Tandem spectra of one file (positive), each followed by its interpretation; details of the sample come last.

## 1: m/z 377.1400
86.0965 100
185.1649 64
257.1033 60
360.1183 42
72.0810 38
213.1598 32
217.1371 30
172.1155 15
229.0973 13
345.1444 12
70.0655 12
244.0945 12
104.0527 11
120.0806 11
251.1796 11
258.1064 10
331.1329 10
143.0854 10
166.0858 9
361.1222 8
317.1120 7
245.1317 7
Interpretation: Small ions: 143.0854 C11H11+, 120.0806 C8H10N+, 86.0965 C5H12N+, 72.0810 C4H10N+, 70.0655 C4H8N+. tR 155 s.

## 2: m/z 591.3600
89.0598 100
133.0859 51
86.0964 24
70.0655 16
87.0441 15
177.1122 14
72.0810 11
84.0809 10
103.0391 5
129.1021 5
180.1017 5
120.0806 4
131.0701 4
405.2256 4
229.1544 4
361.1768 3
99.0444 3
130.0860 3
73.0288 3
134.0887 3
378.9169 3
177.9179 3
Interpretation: Small ions: 103.0391 C4H7O3+, 89.0598 C4H9O2+, 87.0441 C4H7O2+, 86.0964 C5H12N+, 84.0809 C5H10N+, 72.0810 C4H10N+, 70.0655 C4H8N+. tR 155 s.

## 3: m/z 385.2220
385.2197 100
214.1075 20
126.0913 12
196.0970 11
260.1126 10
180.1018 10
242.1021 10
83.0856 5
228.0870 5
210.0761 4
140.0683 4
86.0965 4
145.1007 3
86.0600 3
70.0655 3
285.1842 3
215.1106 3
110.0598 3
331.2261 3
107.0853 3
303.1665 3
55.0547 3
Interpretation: Small ions: 145.1007 C11H13+, 107.0853 C8H11+, 86.0965 C5H12N+, 86.0600 C4H8NO+, 83.0856 C6H11+, 70.0655 C4H8N+, 55.0547 C4H7+. tR 156 s.

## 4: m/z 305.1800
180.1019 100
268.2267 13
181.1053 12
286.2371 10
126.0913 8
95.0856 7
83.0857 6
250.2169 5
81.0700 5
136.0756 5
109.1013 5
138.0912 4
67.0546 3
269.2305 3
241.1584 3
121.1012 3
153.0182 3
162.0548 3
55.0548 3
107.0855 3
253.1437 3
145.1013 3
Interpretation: Small ions: 95.0856 C7H11+, 83.0857 C6H11+. tR 155 s.

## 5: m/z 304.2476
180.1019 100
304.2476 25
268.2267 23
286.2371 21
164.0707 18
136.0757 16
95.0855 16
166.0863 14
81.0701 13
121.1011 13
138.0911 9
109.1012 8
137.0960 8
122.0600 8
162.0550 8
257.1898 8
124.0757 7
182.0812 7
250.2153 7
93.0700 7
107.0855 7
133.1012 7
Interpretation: Tentative composition C16H34NO4+. tR 157 s.

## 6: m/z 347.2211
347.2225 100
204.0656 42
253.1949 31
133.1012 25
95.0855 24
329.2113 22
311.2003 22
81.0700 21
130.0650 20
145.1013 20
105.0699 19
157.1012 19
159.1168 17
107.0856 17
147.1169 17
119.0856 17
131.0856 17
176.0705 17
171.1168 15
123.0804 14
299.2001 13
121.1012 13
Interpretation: Ion C21H31O4+, likely [M+H]+ of C21H30O4; structure open. tR 155 s.
Possible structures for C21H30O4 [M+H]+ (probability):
CC12CCC(=O)CC1=CCC1C2C(O)CC2(C)C(C(=O)CO)CCC12 0.25
6beta-hydroxy-11-deoxycorticosterone, CC12CCC(=O)C=C1C(O)CC1C2CCC2(C)C(C(=O)CO)CCC12 0.07
CC12CCC(O)CC1=CCC1C2CCC2(C)C1CC1OC12C(=O)CO 0.05
CC1CCC(O)(C(=O)CO)CCC=C2C1CCC1=CC(=O)CCC12C 0.04
something else 0.59
Peak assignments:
347.2225 = C21H31O4+ precursor
329.2113 = C21H29O3+ (H2O lost)
311.2003 = C21H27O2+ (2 H2O lost)
299.2001 = C20H27O2+ (CH4O2 lost)
253.1949 = C19H25+ (C2H6O4 lost)
171.1168 = C13H15+
159.1168 = C12H15+
157.1012 = C12H13+
147.1169 = C11H15+
145.1013 = C11H13+
133.1012 = C10H13+
131.0856 = C10H11+
123.0804 = C8H11O+
119.0856 = C9H11+
107.0856 = C8H11+
105.0699 = C8H9+
95.0855 = C7H11+
81.0700 = C6H9+

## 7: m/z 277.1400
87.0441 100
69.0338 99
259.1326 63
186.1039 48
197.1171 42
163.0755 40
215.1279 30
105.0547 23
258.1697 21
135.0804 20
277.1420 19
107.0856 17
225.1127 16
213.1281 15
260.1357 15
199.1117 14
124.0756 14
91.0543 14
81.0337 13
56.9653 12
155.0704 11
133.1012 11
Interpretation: Tentative composition C14H22NaO4+. This ion alone may not settle the call. tR 157 s.
Peak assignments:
277.1420 = C14H22NaO4+ precursor
225.1127 = C12H17O4+ (C2H5Na lost)
215.1279 = C11H19O4+ (C3H3Na lost)
199.1117 = C14H15O+ (H7NaO3 lost)
197.1171 = C11H17O3+ (C3H5NaO lost)
186.1039 = C13H14O+•
163.0755 = C10H11O2+
155.0704 = C8H11O3+
135.0804 = C9H11O+
133.1012 = C10H13+
107.0856 = C8H11+
105.0547 = C4H9O3+
91.0543 = C7H7+
87.0441 = C4H7O2+
81.0337 = C5H5O+
69.0338 = C4H5O+

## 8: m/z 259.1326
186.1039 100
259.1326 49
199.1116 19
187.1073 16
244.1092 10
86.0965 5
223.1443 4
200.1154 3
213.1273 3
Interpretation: Ion C16H19O3+, likely [M+H]+ of C16H18O3; structure open. tR 157 s.
Peak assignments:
259.1326 = C16H19O3+ precursor
244.1092 = C15H16O3+•
199.1116 = C14H15O+ (C2H4O2 lost)
186.1039 = C13H14O+•

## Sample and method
Organism: Rattus norvegicus
MS platform: Q Exactive
Preparation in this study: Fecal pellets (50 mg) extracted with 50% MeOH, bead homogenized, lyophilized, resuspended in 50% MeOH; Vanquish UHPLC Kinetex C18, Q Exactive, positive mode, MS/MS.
Sample metadata: material: feces
Project: ONR RatStudy
